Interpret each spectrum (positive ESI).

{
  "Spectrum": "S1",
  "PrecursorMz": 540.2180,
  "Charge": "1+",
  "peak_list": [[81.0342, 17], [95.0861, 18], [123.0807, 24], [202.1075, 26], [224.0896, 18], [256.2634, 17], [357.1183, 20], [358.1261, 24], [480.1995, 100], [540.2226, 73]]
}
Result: By mass alone: 123.0807 C8H11O+, 95.0861 C7H11+, 81.0342 C5H5O+. Tentative formulas, best first: C26H39NO7PS+ (100% of fragment height). Observed at 811 s.

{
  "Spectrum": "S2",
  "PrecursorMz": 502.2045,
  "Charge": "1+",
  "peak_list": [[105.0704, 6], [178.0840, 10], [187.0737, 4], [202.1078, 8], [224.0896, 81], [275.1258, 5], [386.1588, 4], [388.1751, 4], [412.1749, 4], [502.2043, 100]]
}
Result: By mass alone: 105.0704 C8H9+. Tentative formulas, best first: C24H33NNaO9+ (100% of fragment height). Observed at 811 s.

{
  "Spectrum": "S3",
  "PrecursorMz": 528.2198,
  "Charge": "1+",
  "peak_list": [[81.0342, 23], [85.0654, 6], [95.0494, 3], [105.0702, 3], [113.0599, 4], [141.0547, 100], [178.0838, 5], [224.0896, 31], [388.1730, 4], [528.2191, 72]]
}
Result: By mass alone: 141.0547 C7H9O3+, 85.0654 C5H9O+, 81.0342 C5H5O+. Observed at 812 s.

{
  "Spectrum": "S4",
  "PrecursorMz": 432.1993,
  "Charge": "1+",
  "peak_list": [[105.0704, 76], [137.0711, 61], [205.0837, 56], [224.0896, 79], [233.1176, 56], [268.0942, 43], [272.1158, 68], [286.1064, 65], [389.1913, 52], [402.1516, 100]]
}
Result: By mass alone: 137.0711 C7H9N2O+, 105.0704 C8H9+. Tentative formulas, best first: C19H26N7O5+ (82% of fragment height). Observed at 815 s.

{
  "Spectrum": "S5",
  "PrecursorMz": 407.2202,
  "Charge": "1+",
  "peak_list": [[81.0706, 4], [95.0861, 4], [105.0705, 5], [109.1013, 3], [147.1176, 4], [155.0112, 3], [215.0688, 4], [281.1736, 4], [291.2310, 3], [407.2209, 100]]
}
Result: By mass alone: 147.1176 C11H15+, 109.1013 C8H13+, 105.0705 C8H9+, 95.0861 C7H11+, 81.0706 C6H9+. Observed at 815 s.

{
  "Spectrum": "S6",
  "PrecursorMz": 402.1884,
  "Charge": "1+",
  "peak_list": [[215.0680, 9, "C11H12NaO3+"], [256.0943, 22, "C13H15NNaO3+"], [262.1050, 69, "C12H17NNaO4+"], [278.0999, 10, "C12H17NNaO5+"], [306.0947, 24, "C13H17NNaO6+ (loss of C7H12)"], [324.1054, 74], [340.1884, 100, "C19H27NNaO3+ (loss of CH2O3)"], [356.1835, 12, "C19H27NNaO4+ (loss of CH2O2)"], [384.1783, 25, "C20H27NNaO5+ (loss of H2O)"], [402.1894, 95, "C20H29NNaO6+ (precursor)"]]
}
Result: [M+Na]+ of C20H29NO6; a weak lead is Homoharzianic acid, CCCC=CC=CC(O)=C1C(=O)C(CC(O)(C(=O)O)C(C)CC)N(C)C1=O or something close to it. Estimated probability 0.50. Observed at 817 s.
Candidates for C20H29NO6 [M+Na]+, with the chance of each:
Homoharzianic acid, CCCC=CC=CC(O)=C1C(=O)C(CC(O)(C(=O)O)C(C)CC)N(C)C1=O, p=37%
something else, p=63%

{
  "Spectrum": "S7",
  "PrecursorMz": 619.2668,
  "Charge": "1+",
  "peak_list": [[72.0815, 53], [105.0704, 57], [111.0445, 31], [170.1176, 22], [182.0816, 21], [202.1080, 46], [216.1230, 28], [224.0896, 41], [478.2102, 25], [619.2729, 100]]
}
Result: By mass alone: 170.1176 C9H16NO2+, 111.0445 C6H7O2+, 105.0704 C8H9+, 72.0815 C4H10N+. Observed at 818 s.

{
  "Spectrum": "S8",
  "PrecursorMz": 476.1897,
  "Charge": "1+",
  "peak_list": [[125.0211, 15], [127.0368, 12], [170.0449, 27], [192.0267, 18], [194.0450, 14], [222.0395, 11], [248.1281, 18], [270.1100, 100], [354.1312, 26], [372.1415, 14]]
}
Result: Tentative formulas, best first: C22H31NNaO9+ (92% of fragment height). Observed at 822 s.

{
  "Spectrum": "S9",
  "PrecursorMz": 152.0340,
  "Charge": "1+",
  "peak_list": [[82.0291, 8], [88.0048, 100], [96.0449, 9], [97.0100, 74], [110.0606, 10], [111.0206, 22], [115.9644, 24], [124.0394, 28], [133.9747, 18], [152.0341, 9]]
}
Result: Precursor loses CO to 124.0394. By mass alone: 124.0394 C6H6NO2+, 96.0449 C5H6NO+, 82.0291 C4H4NO+. Observed at 822 s.

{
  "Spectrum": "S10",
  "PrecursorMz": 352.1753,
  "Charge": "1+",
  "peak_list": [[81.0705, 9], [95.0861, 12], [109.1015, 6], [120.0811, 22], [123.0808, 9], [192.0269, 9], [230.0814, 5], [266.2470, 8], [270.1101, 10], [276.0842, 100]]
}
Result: Best ion formula, uncertain: C18H26NO6+. Much of the strong signal is not assigned to this ion. Observed at 825 s.

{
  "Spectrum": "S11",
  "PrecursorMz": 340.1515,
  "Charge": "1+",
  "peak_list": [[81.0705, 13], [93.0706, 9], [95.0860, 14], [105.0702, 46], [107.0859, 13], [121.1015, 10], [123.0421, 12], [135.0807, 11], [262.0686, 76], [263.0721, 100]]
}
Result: Best ion formula, uncertain: C18H23NNaO4+. This ion alone may not settle the call. Much of the strong signal is not assigned to this ion. Observed at 825 s.

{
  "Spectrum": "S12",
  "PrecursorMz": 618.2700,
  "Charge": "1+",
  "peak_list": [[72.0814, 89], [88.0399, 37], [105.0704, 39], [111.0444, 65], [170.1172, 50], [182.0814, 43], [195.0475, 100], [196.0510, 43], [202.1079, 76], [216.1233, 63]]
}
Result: By mass alone: 111.0444 C6H7O2+, 105.0704 C8H9+, 88.0399 C3H6NO2+, 72.0814 C4H10N+. Observed at 827 s.

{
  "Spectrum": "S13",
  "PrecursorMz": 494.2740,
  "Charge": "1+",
  "peak_list": [[73.0655, 28, "C4H9O+"], [88.0399, 28, "C3H6NO2+"], [95.0861, 18, "C7H11+"], [123.0807, 30, "C8H11O+"], [156.1021, 21, "C8H14NO2+"], [174.1126, 43, "C8H16NO3+"], [175.1156, 20], [202.1075, 100, "C9H16NO4+"], [203.1108, 53], [294.1125, 22]]
}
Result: Best ion formula, uncertain: C26H40NO8+. This ion alone may not settle the call. Estimated probability 0.65. Observed at 833 s.

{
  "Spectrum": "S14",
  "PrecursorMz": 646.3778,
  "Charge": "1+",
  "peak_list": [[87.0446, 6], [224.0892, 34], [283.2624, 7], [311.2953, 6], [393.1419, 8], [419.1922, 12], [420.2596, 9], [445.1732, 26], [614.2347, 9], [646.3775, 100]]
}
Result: By mass alone: 87.0446 C4H7O2+. Observed at 834 s.

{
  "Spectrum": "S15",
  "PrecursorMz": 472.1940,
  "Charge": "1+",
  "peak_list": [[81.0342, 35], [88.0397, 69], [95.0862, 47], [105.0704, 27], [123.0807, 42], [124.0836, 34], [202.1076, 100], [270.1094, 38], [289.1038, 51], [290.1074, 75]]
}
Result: By mass alone: 123.0807 C8H11O+, 105.0704 C8H9+, 95.0862 C7H11+, 88.0397 C3H6NO2+, 81.0342 C5H5O+. Observed at 835 s.

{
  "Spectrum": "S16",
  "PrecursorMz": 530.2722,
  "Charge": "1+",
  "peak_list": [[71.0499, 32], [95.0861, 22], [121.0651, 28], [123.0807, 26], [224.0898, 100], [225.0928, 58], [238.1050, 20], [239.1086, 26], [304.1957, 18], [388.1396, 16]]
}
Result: By mass alone: 123.0807 C8H11O+, 121.0651 C8H9O+, 95.0861 C7H11+, 71.0499 C4H7O+. Observed at 838 s.

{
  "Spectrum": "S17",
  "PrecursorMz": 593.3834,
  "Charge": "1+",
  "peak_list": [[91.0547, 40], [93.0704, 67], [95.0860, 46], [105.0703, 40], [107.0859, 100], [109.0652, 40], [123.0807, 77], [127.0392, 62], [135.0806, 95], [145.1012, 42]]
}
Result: Tentative formulas, best first: C37H53O6+ (100% of fragment height). If C37H53O6+: assigned ions: 145.1012 C11H13+, 135.0806 C9H11O+, 127.0392 C6H7O3+, 123.0807 C8H11O+, 109.0652 C7H9O+, 107.0859 C8H11+, 105.0703 C8H9+, 95.0860 C7H11+, 93.0704 C7H9+, 91.0547 C7H7+. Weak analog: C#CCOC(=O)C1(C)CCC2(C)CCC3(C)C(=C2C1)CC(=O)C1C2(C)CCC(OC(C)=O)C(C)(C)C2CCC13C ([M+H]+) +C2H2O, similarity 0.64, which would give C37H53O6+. Observed at 838 s.

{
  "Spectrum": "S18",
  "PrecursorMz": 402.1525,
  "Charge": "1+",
  "peak_list": [[97.0653, 17, "C6H9O+"], [246.1100, 7, "C12H17NNaO3+"], [248.0896, 20, "C11H15NNaO4+"], [270.1100, 29, "C14H17NNaO3+"], [308.1104, 10, "C13H19NNaO6+ (loss of C6H6O)"], [310.0901, 8, "C12H17NNaO7+ (loss of C7H8)"], [324.1570, 18, "C18H23NNaO3+ (loss of CH2O4)"], [342.1677, 100], [358.1630, 18, "C18H25NNaO5+ (loss of CO2)"], [386.1574, 20]]
}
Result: Best ion formula, uncertain: C19H25NNaO7+. This ion alone may not settle the call. Estimated probability 0.65. Observed at 841 s.

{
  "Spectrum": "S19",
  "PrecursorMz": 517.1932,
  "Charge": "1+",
  "peak_list": [[95.0861, 12, "C7H11+"], [123.0807, 13, "C8H11O+"], [178.0836, 13, "C8H13NNaO2+"], [185.0708, 31, "C11H9N2O+"], [192.0271, 16, "C7H7NNaO4+"], [224.0895, 100, "C9H15NNaO4+"], [270.1100, 90, "C14H17NNaO3+"], [319.1442, 22, "C20H19N2O2+"], [335.1087, 12], [350.1368, 12, "C19H21NNaO4+"]]
}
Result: Best ion formula, uncertain: C27H30N2NaO7+. This ion alone may not settle the call. Estimated probability 0.75. Observed at 842 s.

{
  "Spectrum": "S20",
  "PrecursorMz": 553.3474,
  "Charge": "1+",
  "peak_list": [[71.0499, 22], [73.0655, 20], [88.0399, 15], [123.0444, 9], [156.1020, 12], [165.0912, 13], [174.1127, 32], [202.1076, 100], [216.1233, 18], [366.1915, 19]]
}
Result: By mass alone: 174.1127 C8H16NO3+, 156.1020 C8H14NO2+, 123.0444 C7H7O2+, 88.0399 C3H6NO2+. Observed at 844 s.

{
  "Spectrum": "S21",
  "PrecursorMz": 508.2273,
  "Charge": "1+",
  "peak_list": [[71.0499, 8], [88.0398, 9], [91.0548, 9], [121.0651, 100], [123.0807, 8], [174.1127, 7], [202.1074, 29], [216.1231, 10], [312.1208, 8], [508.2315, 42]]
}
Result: By mass alone: 174.1127 C8H16NO3+, 123.0807 C8H11O+, 121.0651 C8H9O+, 91.0548 C7H7+, 88.0398 C3H6NO2+, 71.0499 C4H7O+. Tentative formulas, best first: C22H35N3NaO9+ (100% of fragment height). Observed at 845 s.

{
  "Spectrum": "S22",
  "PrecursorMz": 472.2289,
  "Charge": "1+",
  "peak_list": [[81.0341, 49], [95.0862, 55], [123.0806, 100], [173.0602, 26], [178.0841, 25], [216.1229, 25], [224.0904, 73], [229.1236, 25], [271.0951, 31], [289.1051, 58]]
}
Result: By mass alone: 123.0806 C8H11O+, 95.0862 C7H11+, 81.0341 C5H5O+. Observed at 846 s.

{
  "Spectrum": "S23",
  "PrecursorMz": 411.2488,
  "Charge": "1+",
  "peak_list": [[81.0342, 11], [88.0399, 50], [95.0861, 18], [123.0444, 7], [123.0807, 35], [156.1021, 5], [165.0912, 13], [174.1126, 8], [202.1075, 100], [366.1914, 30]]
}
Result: Precursor loses C2H7N to 366.1914. Tentative formulas, best first: C21H35N2O6+ (100% of fragment height). If C21H35N2O6+: fragments: 366.1914 C19H28NO6+, 202.1075 C9H16NO4+, 174.1126 C8H16NO3+, 165.0912 C10H13O2+, 156.1021 C8H14NO2+, 123.0807 C8H11O+, 123.0444 C7H7O2+, 95.0861 C7H11+, 88.0399 C3H6NO2+, 81.0342 C5H5O+. Observed at 847 s.

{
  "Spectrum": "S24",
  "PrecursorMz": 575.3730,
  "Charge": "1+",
  "peak_list": [[93.0705, 41, "C7H9+"], [95.0861, 48, "C7H11+"], [105.0704, 47, "C8H9+"], [107.0860, 100, "C8H11+"], [109.0652, 45, "C7H9O+"], [119.0858, 39, "C9H11+"], [133.1014, 32, "C10H13+"], [135.0806, 78, "C9H11O+"], [136.0839, 29], [145.1014, 33, "C11H13+"]]
}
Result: Best ion formula, uncertain: C37H51O5+. Estimated probability 0.79. Observed at 848 s.

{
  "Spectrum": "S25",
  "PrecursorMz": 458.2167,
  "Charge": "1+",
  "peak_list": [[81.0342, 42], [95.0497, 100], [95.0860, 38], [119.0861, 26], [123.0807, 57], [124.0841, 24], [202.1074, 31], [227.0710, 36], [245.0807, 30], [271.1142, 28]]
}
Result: By mass alone: 123.0807 C8H11O+, 119.0861 C9H11+, 95.0860 C7H11+, 95.0497 C6H7O+, 81.0342 C5H5O+. Observed at 849 s.

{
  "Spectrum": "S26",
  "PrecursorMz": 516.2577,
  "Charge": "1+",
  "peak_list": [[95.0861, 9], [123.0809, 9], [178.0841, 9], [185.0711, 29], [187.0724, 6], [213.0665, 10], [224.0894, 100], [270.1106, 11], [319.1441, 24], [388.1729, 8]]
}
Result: By mass alone: 123.0809 C8H11O+, 95.0861 C7H11+. Observed at 850 s.

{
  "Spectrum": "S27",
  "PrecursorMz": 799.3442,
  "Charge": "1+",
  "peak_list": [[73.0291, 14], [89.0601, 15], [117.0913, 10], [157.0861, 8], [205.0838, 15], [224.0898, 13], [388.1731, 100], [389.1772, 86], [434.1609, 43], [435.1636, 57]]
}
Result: By mass alone: 157.0861 C8H13O3+, 117.0913 C6H13O2+, 89.0601 C4H9O2+, 73.0291 C3H5O2+. Observed at 850 s.

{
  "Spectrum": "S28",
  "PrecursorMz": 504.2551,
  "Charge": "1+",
  "peak_list": [[85.0654, 40, "C5H9O+"], [97.0653, 13, "C6H9O+"], [105.0704, 10, "C8H9+"], [119.0860, 13, "C9H11+"], [125.0600, 30, "C7H9O2+"], [202.1077, 19, "C9H16NO4+"], [224.0895, 76, "C9H15NNaO4+"], [270.1103, 22, "C14H17NNaO3+"], [472.2311, 23, "C24H35NNaO7+ (loss of CH4O)"], [504.2608, 100, "C25H39NNaO8+ (precursor)"]]
}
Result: Ion C25H39NNaO8+, likely [M+Na]+ of C25H39NO8; structure open. Estimated probability 0.75. Observed at 851 s.

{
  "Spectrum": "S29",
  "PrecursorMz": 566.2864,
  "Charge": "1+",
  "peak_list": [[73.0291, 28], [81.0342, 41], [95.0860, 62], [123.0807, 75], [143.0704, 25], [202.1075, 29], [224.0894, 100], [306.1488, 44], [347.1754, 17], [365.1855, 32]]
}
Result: By mass alone: 143.0704 C7H11O3+, 123.0807 C8H11O+, 95.0860 C7H11+, 81.0342 C5H5O+, 73.0291 C3H5O2+. Tentative formulas, best first: C31H40N3O7+ (97% of fragment height). Observed at 852 s.

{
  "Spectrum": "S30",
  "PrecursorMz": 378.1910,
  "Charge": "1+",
  "peak_list": [[81.0341, 26, "C5H5O+"], [88.0399, 100, "C3H6NO2+"], [95.0860, 48, "C7H11+"], [123.0807, 52, "C8H11O+"], [138.0186, 28, "C6H4NO3+"], [156.0291, 15, "C6H6NO4+"], [170.0449, 19, "C7H8NO4+"], [202.1074, 38, "C9H16NO4+"], [216.1231, 73, "C10H18NO4+"], [334.2009, 15, "C19H28NO4+ (loss of CO2)"]]
}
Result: Ion C20H28NO6+, likely [M+H]+ of C20H27NO6; structure open. Estimated probability 0.84. Observed at 853 s.

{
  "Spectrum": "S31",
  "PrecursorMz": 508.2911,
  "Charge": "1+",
  "peak_list": [[71.0498, 25, "C4H7O+"], [73.0655, 21, "C4H9O+"], [88.0399, 20, "C3H6NO2+"], [95.0861, 20, "C7H11+"], [121.0653, 16, "C8H9O+"], [123.0808, 19, "C8H11O+"], [156.1024, 15, "C8H14NO2+"], [174.1128, 33, "C8H16NO3+"], [202.1077, 100, "C9H16NO4+"], [203.1110, 39]]
}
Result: Best ion formula, uncertain: C27H42NO8+. Estimated probability 0.70. Observed at 858 s.

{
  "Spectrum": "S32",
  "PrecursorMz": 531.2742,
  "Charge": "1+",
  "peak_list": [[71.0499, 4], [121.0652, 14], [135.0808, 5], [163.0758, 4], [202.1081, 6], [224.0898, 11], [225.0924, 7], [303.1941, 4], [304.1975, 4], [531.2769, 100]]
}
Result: By mass alone: 135.0808 C9H11O+, 121.0652 C8H9O+. Observed at 860 s.

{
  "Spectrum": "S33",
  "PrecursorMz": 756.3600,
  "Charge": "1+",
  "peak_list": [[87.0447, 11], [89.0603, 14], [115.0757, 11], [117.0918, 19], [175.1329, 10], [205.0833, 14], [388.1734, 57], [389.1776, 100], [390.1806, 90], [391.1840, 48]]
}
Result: By mass alone: 117.0918 C6H13O2+, 115.0757 C6H11O2+, 89.0603 C4H9O2+, 87.0447 C4H7O2+. Observed at 862 s.

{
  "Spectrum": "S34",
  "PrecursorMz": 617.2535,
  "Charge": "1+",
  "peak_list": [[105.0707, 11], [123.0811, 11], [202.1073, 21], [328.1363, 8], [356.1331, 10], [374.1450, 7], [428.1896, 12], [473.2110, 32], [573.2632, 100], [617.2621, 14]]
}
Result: Precursor loses CO2 to 573.2632. By mass alone: 123.0811 C8H11O+. Observed at 863 s.

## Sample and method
Species named by the depositors: Streptomyces
MS platform: Q Exactive
Genotype: wild type
Extract: methanol
Study: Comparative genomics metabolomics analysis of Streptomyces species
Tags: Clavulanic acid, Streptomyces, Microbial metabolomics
